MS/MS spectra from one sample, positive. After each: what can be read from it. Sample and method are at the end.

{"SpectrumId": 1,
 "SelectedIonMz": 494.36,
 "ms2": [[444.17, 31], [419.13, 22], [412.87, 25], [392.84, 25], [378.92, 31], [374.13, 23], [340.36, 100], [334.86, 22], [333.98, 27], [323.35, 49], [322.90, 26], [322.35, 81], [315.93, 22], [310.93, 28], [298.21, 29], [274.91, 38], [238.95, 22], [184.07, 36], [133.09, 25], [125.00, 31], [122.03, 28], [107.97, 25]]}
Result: Ion formula probably C25H53NO6P+. A better scan would help confirm this. Eluted at 456 s.

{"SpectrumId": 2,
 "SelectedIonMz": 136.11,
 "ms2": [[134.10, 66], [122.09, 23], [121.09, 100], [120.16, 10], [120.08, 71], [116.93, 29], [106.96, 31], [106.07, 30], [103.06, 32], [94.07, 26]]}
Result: The ion is C9H14N+. A better scan would help confirm this. Eluted at 466 s.

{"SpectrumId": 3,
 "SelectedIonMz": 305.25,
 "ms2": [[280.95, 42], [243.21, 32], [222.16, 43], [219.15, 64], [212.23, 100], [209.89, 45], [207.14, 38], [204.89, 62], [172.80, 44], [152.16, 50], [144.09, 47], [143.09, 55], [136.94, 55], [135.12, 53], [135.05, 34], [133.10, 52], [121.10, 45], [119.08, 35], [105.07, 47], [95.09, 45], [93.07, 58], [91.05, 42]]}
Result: Ion formula probably C20H33O2+. A better scan would help confirm this. Eluted at 467 s.

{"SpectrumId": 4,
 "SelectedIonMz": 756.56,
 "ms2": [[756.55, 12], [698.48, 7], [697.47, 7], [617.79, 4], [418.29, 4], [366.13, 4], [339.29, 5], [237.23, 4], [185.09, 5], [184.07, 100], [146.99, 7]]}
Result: C42H79NO8P+; most likely C42H78NO8P as [M+H]+. No structure assigned. Eluted at 473 s.

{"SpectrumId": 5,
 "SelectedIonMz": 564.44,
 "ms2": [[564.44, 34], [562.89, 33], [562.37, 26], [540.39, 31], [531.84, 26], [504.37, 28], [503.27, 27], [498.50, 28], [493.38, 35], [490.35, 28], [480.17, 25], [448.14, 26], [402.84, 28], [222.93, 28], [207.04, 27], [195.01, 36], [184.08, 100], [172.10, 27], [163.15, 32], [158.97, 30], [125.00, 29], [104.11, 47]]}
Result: Ion formula probably C30H63NO6P+. A better scan would help confirm this. Eluted at 480 s.

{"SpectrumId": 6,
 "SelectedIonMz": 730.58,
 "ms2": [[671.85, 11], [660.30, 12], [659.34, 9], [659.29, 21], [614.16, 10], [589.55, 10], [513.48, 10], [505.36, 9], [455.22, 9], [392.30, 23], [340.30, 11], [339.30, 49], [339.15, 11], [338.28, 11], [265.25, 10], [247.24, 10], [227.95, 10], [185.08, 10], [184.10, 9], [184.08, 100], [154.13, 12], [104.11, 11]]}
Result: Ion formula probably C41H81NO7P+. A better scan would help confirm this. Eluted at 480 s.

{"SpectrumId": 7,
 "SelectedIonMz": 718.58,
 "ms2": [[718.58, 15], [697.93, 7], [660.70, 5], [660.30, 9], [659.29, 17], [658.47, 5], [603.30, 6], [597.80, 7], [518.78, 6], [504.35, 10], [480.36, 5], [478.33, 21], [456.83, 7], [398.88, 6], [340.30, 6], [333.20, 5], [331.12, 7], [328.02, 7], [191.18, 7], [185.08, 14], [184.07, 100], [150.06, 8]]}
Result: Likely the lipid PC O-32:1 (C40H80NO7P, [M+H]+). Eluted at 483 s.

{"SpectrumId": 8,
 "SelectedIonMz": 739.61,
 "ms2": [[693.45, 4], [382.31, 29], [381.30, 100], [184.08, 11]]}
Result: Ion formula probably C42H84NaO8+. A better scan would help confirm this. Eluted at 498 s.

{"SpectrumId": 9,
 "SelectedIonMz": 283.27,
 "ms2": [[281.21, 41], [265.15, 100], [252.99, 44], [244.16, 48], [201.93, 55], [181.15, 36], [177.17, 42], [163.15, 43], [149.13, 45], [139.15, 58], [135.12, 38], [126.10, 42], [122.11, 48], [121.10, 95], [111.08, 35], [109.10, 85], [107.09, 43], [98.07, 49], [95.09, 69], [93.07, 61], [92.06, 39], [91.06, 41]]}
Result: Ion formula probably C18H35O2+. A better scan would help confirm this. Eluted at 498 s.

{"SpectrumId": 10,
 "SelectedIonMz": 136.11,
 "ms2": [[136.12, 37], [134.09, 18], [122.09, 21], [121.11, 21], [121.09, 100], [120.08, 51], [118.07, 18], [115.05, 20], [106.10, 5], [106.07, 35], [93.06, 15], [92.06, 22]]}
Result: The ion is C9H14N+. Eluted at 498 s.

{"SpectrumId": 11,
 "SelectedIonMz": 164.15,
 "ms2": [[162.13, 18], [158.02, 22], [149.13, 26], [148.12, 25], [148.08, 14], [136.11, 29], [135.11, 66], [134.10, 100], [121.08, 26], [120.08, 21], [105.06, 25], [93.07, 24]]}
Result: The ion is C11H18N+. A better scan would help confirm this. Eluted at 512 s.

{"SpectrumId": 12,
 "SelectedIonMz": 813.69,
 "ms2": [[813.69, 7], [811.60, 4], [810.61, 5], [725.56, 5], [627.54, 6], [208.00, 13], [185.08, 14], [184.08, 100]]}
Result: Likely the lipid SM 42:2;O2 (C47H93N2O6P, [M+H]+). Eluted at 515 s.

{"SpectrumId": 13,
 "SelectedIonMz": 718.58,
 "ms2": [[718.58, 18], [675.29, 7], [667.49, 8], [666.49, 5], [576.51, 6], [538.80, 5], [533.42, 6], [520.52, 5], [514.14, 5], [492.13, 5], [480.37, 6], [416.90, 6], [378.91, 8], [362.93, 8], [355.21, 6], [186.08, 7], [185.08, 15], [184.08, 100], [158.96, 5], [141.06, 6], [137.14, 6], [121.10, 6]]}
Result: Ion formula probably C40H81NO7P+. Eluted at 519 s.

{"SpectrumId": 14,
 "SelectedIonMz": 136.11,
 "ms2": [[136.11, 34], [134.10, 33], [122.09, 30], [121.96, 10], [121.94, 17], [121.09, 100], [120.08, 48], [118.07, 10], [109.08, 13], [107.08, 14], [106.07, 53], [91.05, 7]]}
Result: The ion is C9H14N+. Eluted at 528 s.

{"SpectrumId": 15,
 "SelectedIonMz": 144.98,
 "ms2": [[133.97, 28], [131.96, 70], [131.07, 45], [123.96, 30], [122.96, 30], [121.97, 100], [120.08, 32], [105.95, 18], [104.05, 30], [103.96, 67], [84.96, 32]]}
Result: Likely inorganic or metal-containing ion. Eluted at 531 s.

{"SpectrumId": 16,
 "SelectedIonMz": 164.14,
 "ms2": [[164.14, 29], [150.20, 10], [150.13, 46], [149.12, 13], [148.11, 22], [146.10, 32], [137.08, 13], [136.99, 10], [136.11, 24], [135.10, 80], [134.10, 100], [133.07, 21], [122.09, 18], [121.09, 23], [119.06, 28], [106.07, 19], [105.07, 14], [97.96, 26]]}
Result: The ion is C11H18N+. A better scan would help confirm this. Eluted at 534 s.

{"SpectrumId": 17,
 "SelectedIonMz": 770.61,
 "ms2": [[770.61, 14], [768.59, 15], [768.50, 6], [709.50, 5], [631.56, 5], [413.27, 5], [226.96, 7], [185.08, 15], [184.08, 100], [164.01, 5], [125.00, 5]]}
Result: Ion formula probably C44H85NO7P+. Eluted at 540 s.

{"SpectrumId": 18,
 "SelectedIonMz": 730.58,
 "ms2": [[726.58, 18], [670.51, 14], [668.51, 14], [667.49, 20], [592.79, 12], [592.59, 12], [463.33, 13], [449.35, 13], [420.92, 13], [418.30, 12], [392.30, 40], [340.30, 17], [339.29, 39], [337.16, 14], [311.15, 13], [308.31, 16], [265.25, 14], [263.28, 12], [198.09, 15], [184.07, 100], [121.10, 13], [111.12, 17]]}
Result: Ion formula probably C41H81NO7P+. A better scan would help confirm this. Eluted at 540 s.

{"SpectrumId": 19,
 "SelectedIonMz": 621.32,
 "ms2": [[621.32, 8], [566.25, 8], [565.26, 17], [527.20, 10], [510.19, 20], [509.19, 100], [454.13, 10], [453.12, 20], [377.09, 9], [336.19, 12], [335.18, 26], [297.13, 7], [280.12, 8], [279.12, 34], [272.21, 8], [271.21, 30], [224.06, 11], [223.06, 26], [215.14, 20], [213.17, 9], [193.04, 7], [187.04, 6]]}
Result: Ion formula probably C33H51O7P2+. A better scan would help confirm this. Eluted at 545 s.

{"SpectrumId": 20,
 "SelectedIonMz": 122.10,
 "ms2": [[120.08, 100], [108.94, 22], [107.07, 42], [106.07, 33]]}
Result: Ion formula probably C8H12N+. A better scan would help confirm this. Eluted at 547 s.

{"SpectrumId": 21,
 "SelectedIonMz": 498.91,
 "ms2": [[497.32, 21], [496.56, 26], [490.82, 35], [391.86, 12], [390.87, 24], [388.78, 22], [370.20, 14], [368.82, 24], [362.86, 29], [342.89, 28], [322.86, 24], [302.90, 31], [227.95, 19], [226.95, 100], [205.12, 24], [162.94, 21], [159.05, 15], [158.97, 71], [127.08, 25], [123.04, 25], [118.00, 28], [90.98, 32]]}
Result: Likely inorganic or metal-containing ion. Eluted at 553 s.

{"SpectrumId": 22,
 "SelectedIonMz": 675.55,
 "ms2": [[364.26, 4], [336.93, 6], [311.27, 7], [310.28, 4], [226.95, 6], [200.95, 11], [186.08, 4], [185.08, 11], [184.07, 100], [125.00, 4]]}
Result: Likely the lipid SM 32:1;O2 (C37H75N2O6P, [M+H]+). Eluted at 568 s.

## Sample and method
Sample origin: Homo sapiens
Mass spectrometer: maXis
Method: Bruker maXis qTOF, positive mode, LC-MS/MS
Extract: ethyl acetate then methanol
Clinical group: cystic fibrosis
Material: sputum
Project: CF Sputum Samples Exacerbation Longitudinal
